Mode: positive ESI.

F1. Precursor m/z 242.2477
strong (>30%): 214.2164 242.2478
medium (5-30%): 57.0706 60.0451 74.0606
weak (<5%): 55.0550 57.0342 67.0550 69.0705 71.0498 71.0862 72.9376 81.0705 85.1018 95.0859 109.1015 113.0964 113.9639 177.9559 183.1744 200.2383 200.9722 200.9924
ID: Fragment formulas: 214.2164 C13H28NO+, 183.1744 C12H23O+, 74.0606 C3H8NO+, 71.0862 C5H11+, 60.0451 C2H6NO+, 57.0706 C4H9+. Ion C15H32NO+, likely [M+H]+ of C15H31NO; structure open. (p = 0.89). Eluted at 4.1 min.

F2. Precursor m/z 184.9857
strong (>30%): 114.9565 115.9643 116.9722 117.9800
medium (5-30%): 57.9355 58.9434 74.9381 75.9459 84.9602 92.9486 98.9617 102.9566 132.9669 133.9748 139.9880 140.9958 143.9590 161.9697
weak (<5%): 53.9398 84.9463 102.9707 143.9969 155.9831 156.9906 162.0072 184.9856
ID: Reads as inorganic or metal-containing ion. (p = 0.80). Eluted at 4.1 min.

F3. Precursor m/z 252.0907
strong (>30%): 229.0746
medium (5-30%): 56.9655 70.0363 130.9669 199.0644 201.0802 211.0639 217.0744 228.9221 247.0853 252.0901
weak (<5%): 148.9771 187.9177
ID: Reads as metal adduct ion. (p = 0.76). Eluted at 4.1 min.

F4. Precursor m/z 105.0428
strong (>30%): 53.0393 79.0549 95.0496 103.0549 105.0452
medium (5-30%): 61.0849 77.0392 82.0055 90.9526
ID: By mass alone: 53.0393 C4H5+. Eluted at 4.1 min.

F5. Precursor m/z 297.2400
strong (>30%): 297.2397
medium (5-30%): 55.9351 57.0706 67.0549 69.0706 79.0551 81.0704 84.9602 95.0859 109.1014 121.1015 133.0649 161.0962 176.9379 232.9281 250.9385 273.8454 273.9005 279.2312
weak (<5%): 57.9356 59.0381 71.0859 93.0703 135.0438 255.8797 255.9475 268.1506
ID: Reads as inorganic or metal-containing ion. A better scan would help confirm this. (p = 0.78). Eluted at 4.1 min.

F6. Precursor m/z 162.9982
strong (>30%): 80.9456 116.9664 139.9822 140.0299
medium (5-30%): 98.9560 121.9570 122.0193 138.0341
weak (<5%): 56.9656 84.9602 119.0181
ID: Reads as inorganic or metal-containing ion. A better scan would help confirm this. (p = 0.78). Eluted at 4.2 min.

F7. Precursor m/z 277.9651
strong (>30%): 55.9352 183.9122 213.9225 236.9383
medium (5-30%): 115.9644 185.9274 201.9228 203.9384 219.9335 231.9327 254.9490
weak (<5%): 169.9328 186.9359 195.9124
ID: Reads as inorganic or metal-containing ion. (p = 0.80). Eluted at 4.2 min.

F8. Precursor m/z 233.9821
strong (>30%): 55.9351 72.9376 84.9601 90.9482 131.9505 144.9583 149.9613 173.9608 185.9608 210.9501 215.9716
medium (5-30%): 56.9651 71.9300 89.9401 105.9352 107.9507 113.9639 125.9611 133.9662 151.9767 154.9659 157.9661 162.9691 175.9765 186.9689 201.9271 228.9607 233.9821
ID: Reads as inorganic or metal-containing ion. (p = 0.80). Eluted at 4.2 min.

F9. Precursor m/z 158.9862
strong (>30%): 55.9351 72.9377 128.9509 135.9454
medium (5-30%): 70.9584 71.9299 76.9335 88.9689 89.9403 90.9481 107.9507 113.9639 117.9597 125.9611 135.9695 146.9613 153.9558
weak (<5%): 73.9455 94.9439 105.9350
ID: Reads as inorganic or metal-containing ion. (p = 0.80). Eluted at 4.2 min.

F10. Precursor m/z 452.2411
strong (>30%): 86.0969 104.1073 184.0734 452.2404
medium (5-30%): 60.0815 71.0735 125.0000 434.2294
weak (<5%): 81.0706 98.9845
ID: Fragment formulas: 184.0734 C5H15NO4P+, 125.0000 C2H6O4P+, 104.1073 C5H14NO+, 86.0969 C5H12N+. Ion C20H39NO8P+, likely [M+H]+ of C20H38NO8P; structure open. Class: Glycerophospholipids. (p = 0.85). Eluted at 4.2 min.

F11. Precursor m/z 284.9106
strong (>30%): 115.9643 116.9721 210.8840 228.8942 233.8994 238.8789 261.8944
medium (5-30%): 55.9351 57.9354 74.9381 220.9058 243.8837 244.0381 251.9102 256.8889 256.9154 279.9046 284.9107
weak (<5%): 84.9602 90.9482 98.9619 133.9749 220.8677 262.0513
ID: Reads as inorganic or metal-containing ion. (p = 0.80). Eluted at 4.2 min.

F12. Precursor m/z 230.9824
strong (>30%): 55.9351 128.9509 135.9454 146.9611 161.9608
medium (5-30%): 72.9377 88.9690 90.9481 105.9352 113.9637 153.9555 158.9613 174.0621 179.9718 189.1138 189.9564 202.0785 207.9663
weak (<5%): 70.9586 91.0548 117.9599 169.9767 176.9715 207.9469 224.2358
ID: Reads as inorganic or metal-containing ion. (p = 0.80). Eluted at 4.2 min.

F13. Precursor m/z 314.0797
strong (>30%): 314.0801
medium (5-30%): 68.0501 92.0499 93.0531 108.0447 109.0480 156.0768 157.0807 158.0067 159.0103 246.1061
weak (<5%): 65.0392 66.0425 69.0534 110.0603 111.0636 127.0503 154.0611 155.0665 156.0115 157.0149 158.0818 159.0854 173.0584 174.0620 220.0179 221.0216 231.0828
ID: By mass alone: 156.0768 C6H10N3O2+, 108.0447 C6H6NO+, 92.0499 C6H6N+, 68.0501 C4H6N+, 65.0392 C5H5+. Eluted at 4.2 min.

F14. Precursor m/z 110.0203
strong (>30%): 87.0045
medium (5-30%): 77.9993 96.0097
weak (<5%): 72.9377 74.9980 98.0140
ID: Reads as magnesium adduct ion (MgC2H4N3O+). A better scan would help confirm this. (p = 0.90). Eluted at 4.2 min.

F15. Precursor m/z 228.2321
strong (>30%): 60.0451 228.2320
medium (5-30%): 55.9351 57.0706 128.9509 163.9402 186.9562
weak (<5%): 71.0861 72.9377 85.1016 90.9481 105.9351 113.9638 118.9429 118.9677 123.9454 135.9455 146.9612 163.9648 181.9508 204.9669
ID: Fragment formulas: 71.0861 C5H11+, 60.0451 C2H6NO+, 57.0706 C4H9+. [M+H]+ of C14H29NO; a weak lead is N-dodecylacetamide, CCCCCCCCCCCCNC(C)=O or something close to it. (p = 0.54). Eluted at 4.2 min.
Ranked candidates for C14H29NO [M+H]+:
- 0.54 N-dodecylacetamide, CCCCCCCCCCCCNC(C)=O
- 0.03 CC(=O)NCCCCCCCCCC(C)C (in silico)
- 0.43 none of these

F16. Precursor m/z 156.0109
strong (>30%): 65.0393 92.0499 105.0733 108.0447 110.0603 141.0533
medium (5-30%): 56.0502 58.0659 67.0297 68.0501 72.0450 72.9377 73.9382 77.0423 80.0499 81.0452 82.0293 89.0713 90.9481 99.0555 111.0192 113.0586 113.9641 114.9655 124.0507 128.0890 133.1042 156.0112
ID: Ion C6H6NO2S+, likely [M+H]+ of C6H5NO2S; structure open. Eluted at 4.2 min.

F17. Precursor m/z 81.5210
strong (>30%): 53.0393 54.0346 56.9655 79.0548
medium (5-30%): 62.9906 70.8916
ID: No confident match or formula. Eluted at 4.3 min.

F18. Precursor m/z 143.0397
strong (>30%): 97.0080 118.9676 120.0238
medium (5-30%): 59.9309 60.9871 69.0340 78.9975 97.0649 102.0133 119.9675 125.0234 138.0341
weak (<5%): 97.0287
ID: By mass alone: 97.0649 C6H9O+, 69.0340 C4H5O+. Eluted at 4.3 min.

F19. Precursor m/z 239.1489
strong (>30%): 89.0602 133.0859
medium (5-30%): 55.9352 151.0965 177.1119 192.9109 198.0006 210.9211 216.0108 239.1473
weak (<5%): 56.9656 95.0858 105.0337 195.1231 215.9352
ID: Assigned ions: 133.0859 C6H13O3+, 89.0602 C4H9O2+. Likely pentaethylene glycol, OCCOCCOCCOCCOCCO (C10H22O6, [M+H]+). (p = 0.88). Eluted at 4.3 min.
Ranked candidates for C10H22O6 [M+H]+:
- 0.88 pentaethylene glycol, OCCOCCOCCOCCOCCO
- 0.12 none of these

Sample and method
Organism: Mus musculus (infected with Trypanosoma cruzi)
MS platform: Q Exactive
Latitude and longitude as deposited: 35.19 N, 97.44 W
Method: polar C18, positive mode, Q Exactive
Extract: methanol (100%)
Health: chronic Chagas disease
Treatment: vehicle
Material: blood plasma
Data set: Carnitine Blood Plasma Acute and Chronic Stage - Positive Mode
